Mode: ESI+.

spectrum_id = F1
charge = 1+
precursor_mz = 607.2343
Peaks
149.0229[26.71] <C8H5O3+>
171.0435[5.54] <C11H7O2+>
189.0540[14.17] <C11H9O3+>
193.0489[28.32] <C10H9O4+>
227.0519[11.76] <C8H12NaO6+>
233.0801[6.89] <C13H13O4+>
255.0847[25.46] <C12H15O6+>
281.1011[13.88] <C14H17O6+>
295.1167[100.00] <C15H19O6+>
309.1327[8.66] <C16H21O6+>
325.1247[3.78]
341.0645[8.37]
353.1571[3.71]
375.1393[5.94] <C18H24NaO7+>
385.0903[17.46]
393.1515[4.03] <C18H26NaO8+>
403.1721[6.81] <C20H28NaO7+>
429.1167[20.18]
443.1322[9.91]
473.1426[16.71]
487.1562[3.56]
491.1561[14.21]
531.1855[3.81]
607.2367[38.99] <C28H40NaO13+ (precursor)>
Interpretation: Tentative composition C28H40NaO13+. A better scan would help confirm this. Eluted at 13.4 min.

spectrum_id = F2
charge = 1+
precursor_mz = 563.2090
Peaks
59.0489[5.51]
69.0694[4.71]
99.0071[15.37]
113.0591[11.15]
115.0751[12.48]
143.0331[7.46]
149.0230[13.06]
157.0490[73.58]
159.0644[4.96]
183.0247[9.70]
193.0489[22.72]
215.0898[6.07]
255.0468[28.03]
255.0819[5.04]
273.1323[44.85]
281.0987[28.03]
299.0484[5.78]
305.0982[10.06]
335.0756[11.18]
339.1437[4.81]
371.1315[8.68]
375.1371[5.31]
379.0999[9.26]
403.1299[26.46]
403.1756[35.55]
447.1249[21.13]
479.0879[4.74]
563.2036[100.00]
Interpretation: Small ions: 159.0644 C7H11O4+, 157.0490 C7H9O4+, 143.0331 C6H7O4+, 115.0751 C6H11O2+, 113.0591 C6H9O2+, 99.0071 C4H3O3+, 69.0694 C5H9+, 59.0489 C3H7O+. No confident formula. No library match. Eluted at 13.4 min.

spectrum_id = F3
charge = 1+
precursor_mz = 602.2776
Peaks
59.0488[4.85] <C3H7O+>
89.0591[7.92] <C4H9O2+>
117.0541[53.61] <C5H9O3+>
143.0332[3.51]
149.0226[11.99] <C8H5O3+>
157.0490[7.43] <C7H9O4+>
163.0387[12.44] <C9H7O3+>
189.0538[14.27] <C11H9O3+>
193.0489[70.46] <C10H9O4+>
207.0645[29.05] <C11H11O4+>
233.0802[14.50] <C13H13O4+>
237.0742[6.08] <C12H13O5+>
245.1002[6.60] <C11H17O6+>
251.0901[6.47] <C13H15O5+>
255.0851[6.43] <C12H15O6+>
265.1065[7.48] <C14H17O5+>
283.0801[19.32] <C13H15O7+>
295.1166[62.94] <C15H19O6+>
309.0956[43.58] <C15H17O7+>
309.1315[23.68] <C16H21O6+>
323.1110[100.00] <C16H19O7+>
323.1477[45.68] <C17H23O6+>
393.1165[25.20]
421.1492[3.94]
451.1591[3.47]
Interpretation: Ion C28H44NO13+, likely [M+NH4]+ of C28H40O13; structure open. Eluted at 13.6 min.

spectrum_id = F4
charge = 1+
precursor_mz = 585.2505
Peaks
59.0487[3.79]
89.0592[9.23] <C4H9O2+>
135.0799[13.39] <C9H11O+>
143.0336[7.01] <C6H7O4+>
149.0228[30.79] <C8H5O3+>
157.0491[12.06] <C7H9O4+>
189.0542[15.25] <C11H9O3+>
193.0489[43.14] <C10H9O4+>
207.0645[60.35] <C11H11O4+>
233.0805[9.38] <C13H13O4+>
245.1010[19.26] <C11H17O6+>
247.0961[8.63] <C14H15O4+>
255.0842[5.80]
265.1061[15.10] <C14H17O5+>
277.0673[40.97]
278.0709[3.47]
295.1164[16.43] <C15H19O6+>
309.0963[3.21]
323.1478[100.00] <C17H23O6+>
331.1157[6.74] <C18H19O6+>
353.1524[3.12]
375.1401[50.20]
376.1433[6.38]
393.1167[15.05] <C19H21O9+ (loss of C9H20O4)>
421.1480[5.93] <C21H25O9+ (loss of C7H16O4)>
451.1550[4.95]
469.1663[3.16]
509.2029[4.47]
Interpretation: Tentative composition C28H41O13+. This ion alone may not settle the call. Eluted at 13.5 min.

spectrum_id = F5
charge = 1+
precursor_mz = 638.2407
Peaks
68.0934[4.41]
137.8726[4.34]
149.0230[77.78] <C8H5O3+>
171.0440[6.95] <C11H7O2+>
179.8917[4.32]
184.0738[8.23]
189.0537[16.78] <C11H9O3+>
193.0490[49.73] <C10H9O4+>
207.0649[9.95] <C11H11O4+>
233.0794[7.90] <C13H13O4+>
255.0856[11.39] <C12H15O6+>
269.0647[29.35] <C12H13O7+>
295.0814[35.52]
295.1172[91.16] <C15H19O6+>
309.0966[81.05] <C15H17O7+>
309.1322[24.72] <C16H21O6+>
341.0650[36.30] <C18H13O7+>
355.0801[15.45] <C19H15O7+>
366.9410[4.30]
385.0906[100.00] <C20H17O8+>
394.0733[4.74]
403.1013[18.86] <C20H19O9+>
429.1140[23.86]
443.1334[20.01]
531.1551[5.12]
545.1578[16.44]
546.1494[4.45]
638.2430[12.19] <C30H40NO14+ (precursor)>
Interpretation: Ion C30H40NO14+, likely [M+NH4]+ of C30H36O14; structure open. Eluted at 13.7 min.

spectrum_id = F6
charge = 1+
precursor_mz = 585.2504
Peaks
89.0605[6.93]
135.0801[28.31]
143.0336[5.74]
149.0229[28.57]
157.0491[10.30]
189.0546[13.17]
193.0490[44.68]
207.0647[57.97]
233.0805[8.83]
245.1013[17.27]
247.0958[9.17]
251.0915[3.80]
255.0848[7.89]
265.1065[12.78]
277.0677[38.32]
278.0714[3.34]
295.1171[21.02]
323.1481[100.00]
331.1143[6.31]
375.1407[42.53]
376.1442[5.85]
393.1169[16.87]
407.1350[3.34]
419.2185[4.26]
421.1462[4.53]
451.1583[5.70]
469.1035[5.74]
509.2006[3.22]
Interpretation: Small ions: 157.0491 C7H9O4+, 143.0336 C6H7O4+, 135.0801 C9H11O+. No confident formula. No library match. Eluted at 13.5 min.

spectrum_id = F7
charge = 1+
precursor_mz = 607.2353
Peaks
149.0230[24.49] <C8H5O3+>
189.0542[13.16] <C11H9O3+>
193.0491[28.20] <C10H9O4+>
227.0520[9.33]
233.0802[4.64] <C13H13O4+>
255.0857[14.69] <C12H15O6+>
281.1012[9.16] <C14H17O6+>
295.1170[100.00] <C15H19O6+>
309.1320[3.75]
325.1248[3.75]
341.0648[6.46] <C18H13O7+>
385.0908[12.85] <C20H17O8+>
403.1741[3.26]
429.1169[14.58] <C22H21O9+ (loss of C8H18O4)>
443.1326[8.67] <C23H23O9+ (loss of C7H16O4)>
473.1428[13.75] <C24H25O10+ (loss of C6H14O3)>
491.1576[3.05]
607.2372[11.20] <C30H39O13+ (precursor)>
Interpretation: Tentative composition C30H39O13+. This ion alone may not settle the call. Eluted at 13.6 min.

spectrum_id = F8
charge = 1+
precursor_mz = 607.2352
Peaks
149.0231[21.64] <C8H5O3+>
189.0544[12.24] <C11H9O3+>
193.0493[27.29] <C10H9O4+>
227.0522[8.50]
233.0807[4.35] <C13H13O4+>
255.0862[14.98] <C12H15O6+>
281.1020[6.51]
295.1173[100.00] <C15H19O6+>
325.1253[4.49]
341.0648[7.13] <C18H13O7+>
385.0913[12.70] <C20H17O8+>
403.1724[4.45] <C22H27O7+>
429.1175[12.15] <C22H21O9+ (loss of C8H18O4)>
443.1329[10.30] <C23H23O9+ (loss of C7H16O4)>
473.1436[11.30] <C24H25O10+ (loss of C6H14O3)>
487.1597[3.54]
491.1569[3.08]
607.2378[13.04] <C30H39O13+ (precursor)>
Interpretation: Tentative composition C30H39O13+. This ion alone may not settle the call. Eluted at 13.6 min.

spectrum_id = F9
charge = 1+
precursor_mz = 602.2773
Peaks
59.0489[4.33] <C3H7O+>
89.0591[3.74]
101.0592[3.56]
117.0543[8.34] <C5H9O3+>
117.0902[4.99] <C6H13O2+>
143.0332[4.75] <C6H7O4+>
149.0232[8.58] <C8H5O3+>
157.0489[15.16] <C7H9O4+>
189.0527[8.81]
193.0489[68.21] <C10H9O4+>
207.0637[17.85] <C11H11O4+>
233.0802[12.37] <C13H13O4+>
237.0751[5.63] <C12H13O5+>
245.1009[3.74]
251.0915[10.74]
255.0854[11.32] <C12H15O6+>
281.1009[5.44] <C14H17O6+>
283.0801[3.47]
295.1166[100.00] <C15H19O6+>
309.0962[32.57] <C15H17O7+>
309.1326[12.67] <C16H21O6+>
323.1115[6.93] <C16H19O7+>
323.1466[39.09]
393.1158[22.11]
516.9562[3.58]
Interpretation: Ion C28H44NO13+, likely [M+NH4]+ of C28H40O13; structure open. Eluted at 13.4 min.

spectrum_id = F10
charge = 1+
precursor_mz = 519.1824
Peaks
149.0231[100.00] <C8H5O3+>
171.0438[4.49] <C11H7O2+>
189.0544[27.15] <C11H9O3+>
193.0493[51.22] <C10H9O4+>
207.0649[61.52] <C11H11O4+>
233.0806[7.45] <C13H13O4+>
251.0910[6.74] <C13H15O5+>
255.0480[7.82] <C11H11O7+>
255.0855[20.65] <C12H15O6+>
295.1172[82.96] <C15H19O6+>
305.0992[5.97]
309.1327[13.83] <C16H21O6+>
341.0650[32.54] <C18H13O7+ (loss of C8H18O4)>
355.0814[6.04]
385.0912[29.05] <C20H17O8+ (loss of C6H14O3)>
403.1000[11.04] <C20H19O9+ (loss of C6H12O2)>
403.1725[16.53] <C22H27O7+ (loss of C4H4O4)>
421.1844[12.48] <C22H29O8+ (loss of C4H2O3)>
443.1331[30.22] <C23H23O9+ (loss of C3H8O2)>
519.1864[27.83] <C26H31O11+ (precursor)>
Interpretation: Tentative composition C26H31O11+. Eluted at 13.3 min.

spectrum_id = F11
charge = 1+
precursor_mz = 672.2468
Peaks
89.0592[18.47] <C4H9O2+>
99.0073[8.85] <C4H3O3+>
143.0335[64.36] <C6H7O4+>
149.0233[14.29] <C8H5O3+>
157.0491[23.12] <C7H9O4+>
187.0591[4.67] <C8H11O5+>
189.0538[13.40] <C11H9O3+>
193.0490[92.24] <C10H9O4+>
207.0646[14.16] <C11H11O4+>
231.0870[3.29]
233.0800[13.57] <C13H13O4+>
237.0760[9.26]
245.1019[6.26] <C11H17O6+>
251.0913[7.10] <C13H15O5+>
255.0860[11.93] <C12H15O6+>
281.1011[18.49] <C14H17O6+>
295.1168[100.00] <C15H19O6+>
309.1313[12.18] <C16H21O6+>
343.1035[6.31]
349.0869[3.61]
379.1014[18.23] <C18H19O9+>
393.1167[91.11] <C19H21O9+>
407.1327[80.47] <C20H23O9+>
423.1256[9.15]
451.1572[4.37] <C22H27O10+>
481.1724[3.23]
Interpretation: Ion C30H42NO16+, likely [M+NH4]+ of C30H38O16; structure open. Eluted at 13.3 min.

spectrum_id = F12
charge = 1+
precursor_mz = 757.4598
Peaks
661.4208[4.66]
679.4305[27.61] <C40H59N2O7+ (loss of C2H6O3)>
697.4399[83.01] <C40H61N2O8+ (loss of C2H4O2)>
698.4409[5.11]
739.4508[26.10] <C42H63N2O9+ (loss of H2O)>
757.4615[100.00] <C42H65N2O10+ (precursor)>
Interpretation: Ion C42H65N2O10+, likely [M+H]+ of C42H64N2O10; structure open. Eluted at 13.3 min.
Chance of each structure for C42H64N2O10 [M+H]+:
CNCCNCC1(O)C2OC(=O)C=C2C2C(CC3(O)C2(C)CCC2C3(O)CC3CC(C(C)C4CCCC4)CCC4C(O)CCC2(C=O)C34OC(C)=O)C1O (in silico) 0.05
CNCCNCC1(O)C2OC(=O)C=C2C2C(CC3(OC(C)=O)C2(C)CCC2C3(O)CC3CC(C(C)C4CCCC4)CCC4C(O)CCC2(C=O)C34O)C1O (in silico) 0.03
CNCCNCC1(O)C2OC(=O)C=C2C2C(CC3(O)C2(C)CCC2C3(O)CC3CC(C(C)C4CCCC4)CCC4C(OC(C)=O)CCC2(C=O)C34O)C1O (in silico) 0.03
other 0.89

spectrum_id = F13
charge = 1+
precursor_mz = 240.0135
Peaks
179.9933[34.25] <C8H6NS2+ (*CSc1nc2ccccc2s1)>
198.0038[4.50] <C8H8NOS2+ (loss of C2H2O)>
207.9881[100.00] <C9H6NOS2+ (loss of CH4O)>
240.0142[69.38] <C10H10NO2S2+ (precursor)>
Interpretation: [M+H]+ of C10H9NO2S2, probably methyl 2-(1,3-benzothiazol-2-ylsulfanyl)acetate, COC(=O)CSc1nc2ccccc2s1. Eluted at 13.5 min.
Chance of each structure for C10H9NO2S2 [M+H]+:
methyl 2-(1,3-benzothiazol-2-ylsulfanyl)acetate, COC(=O)CSc1nc2ccccc2s1 0.80
other 0.20

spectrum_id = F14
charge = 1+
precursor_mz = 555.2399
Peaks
69.0694[3.48]
149.0228[7.35] <C8H5O3+>
193.0489[58.59] <C10H9O4+>
217.0851[14.33] <C13H13O3+>
235.0958[4.46] <C13H15O4+>
255.0855[26.83] <C12H15O6+>
261.1114[7.95] <C15H17O4+>
279.1217[11.35] <C15H19O5+>
323.1478[100.00] <C17H23O6+>
377.1219[11.11] <C19H21O8+ (loss of C8H18O4)>
555.2374[7.63] <C27H39O12+ (precursor)>
Interpretation: Tentative composition C27H39O12+. Eluted at 13.8 min.

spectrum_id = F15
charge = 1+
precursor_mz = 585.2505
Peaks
59.0489[5.79] <C3H7O+>
99.0072[3.53]
143.0335[4.04] <C6H7O4+>
149.0231[16.05] <C8H5O3+>
157.0492[15.60] <C7H9O4+>
189.0542[13.72] <C11H9O3+>
193.0491[100.00] <C10H9O4+>
207.0649[13.45] <C11H11O4+>
233.0804[14.16] <C13H13O4+>
237.0741[3.78]
247.0960[3.71]
251.0907[11.27] <C13H15O5+>
255.0849[26.95] <C12H15O6+>
295.1170[92.82] <C15H19O6+>
309.0963[3.02]
309.1325[13.84] <C16H21O6+>
323.1481[23.25] <C17H23O6+>
353.0841[3.24]
353.1560[13.01]
371.1673[6.57]
375.1404[4.38]
393.1173[19.43] <C19H21O9+ (loss of C9H20O4)>
469.1673[19.04] <C22H29O11+ (loss of C6H12O2)>
Interpretation: Ion C28H41O13+, likely [M+H]+ of C28H40O13; structure open. This ion alone may not settle the call. Eluted at 13.3 min.

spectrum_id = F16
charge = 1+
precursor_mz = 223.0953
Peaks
149.0229[100.00] <C8H5O3+ (loss of C4H10O)>
149.0954[3.73]
163.0755[3.37]
163.1114[6.93]
177.0541[30.76] <C10H9O3+ (loss of C2H6O)>
177.1269[5.10]
181.1217[3.36]
193.0646[3.06]
195.1158[3.23]
203.0489[5.28]
205.1219[6.87]
205.1577[5.26]
217.0644[9.83]
Interpretation: Tentatively Diethyl phthalate, CCOC(=O)c1ccccc1C(=O)OCC (C12H14O4, [M+H]+). Eluted at 13.4 min.
Chance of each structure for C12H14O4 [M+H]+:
Diethyl phthalate, CCOC(=O)c1ccccc1C(=O)OCC 0.63
other 0.37

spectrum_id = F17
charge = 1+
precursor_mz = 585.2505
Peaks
59.0488[5.89] <C3H7O+>
143.0336[4.56] <C6H7O4+>
149.0230[13.81] <C8H5O3+>
157.0491[13.57] <C7H9O4+>
189.0541[12.71] <C11H9O3+>
193.0491[100.00] <C10H9O4+>
207.0646[13.11] <C11H11O4+>
233.0802[12.60] <C13H13O4+>
237.0750[3.14]
251.0906[9.99] <C13H15O5+>
255.0848[20.42] <C12H15O6+>
265.1069[3.04]
295.1168[64.60] <C15H19O6+>
309.1322[16.46] <C16H21O6+>
323.1480[24.18] <C17H23O6+>
353.1560[7.06]
393.1168[17.77] <C19H21O9+ (loss of C9H20O4)>
394.1200[3.36]
469.1663[9.41]
Interpretation: Ion C28H41O13+, likely [M+H]+ of C28H40O13; structure open. This ion alone may not settle the call. Eluted at 13.3 min.

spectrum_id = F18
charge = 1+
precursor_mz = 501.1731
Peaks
149.0229[100.00] <C8H5O3+>
163.0386[13.66] <C9H7O3+>
171.0435[7.61] <C11H7O2+>
189.0541[38.38] <C11H9O3+>
193.0490[28.49] <C10H9O4+>
207.0646[9.77] <C11H11O4+>
221.0438[7.68] <C11H9O5+>
233.0802[12.71] <C13H13O4+>
341.0646[47.02] <C18H13O7+ (loss of C8H16O3)>
359.0749[5.18] <C18H15O8+ (loss of C8H14O2)>
369.0960[3.05]
385.0908[33.42] <C20H17O8+ (loss of C6H12O2)>
399.1064[4.56] <C21H19O8+ (loss of C5H10O2)>
403.1008[7.68] <C20H19O9+ (loss of C6H10O)>
417.1169[3.67]
443.1326[26.51] <C23H23O9+ (loss of C3H6O)>
501.1740[7.26] <C26H29O10+ (precursor)>
Interpretation: Ion C26H29O10+, likely [M+H]+ of C26H28O10; structure open. Eluted at 13.5 min.

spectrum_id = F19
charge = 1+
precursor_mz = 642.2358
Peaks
69.0694[12.23] <C5H9+>
99.0072[13.00] <C4H3O3+>
143.0333[14.75] <C6H7O4+>
149.0229[7.48] <C8H5O3+>
185.0802[100.00] <C9H13O4+>
193.0489[59.47] <C10H9O4+>
217.0854[6.60] <C13H13O3+>
235.0957[8.64] <C13H15O4+>
237.0752[17.26] <C12H13O5+>
255.0854[10.86] <C12H15O6+>
261.1131[4.03]
273.1332[3.53]
281.1010[94.68] <C14H17O6+>
323.1473[26.00] <C17H23O6+>
335.0752[3.95]
379.0999[18.33] <C18H19O9+>
421.1496[20.06]
423.1267[13.88] <C20H23O10+>
Interpretation: Ion C29H40NO15+, likely [M+NH4]+ of C29H36O15; structure open. Eluted at 13.6 min.

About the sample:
Source given for the study: environmental samples
Mass spectrometer: LTQ Orbitrap Elite
Extract: solid phase extraction, PPL 200 mg
Material: bulk seawater dissolved organic matter
Data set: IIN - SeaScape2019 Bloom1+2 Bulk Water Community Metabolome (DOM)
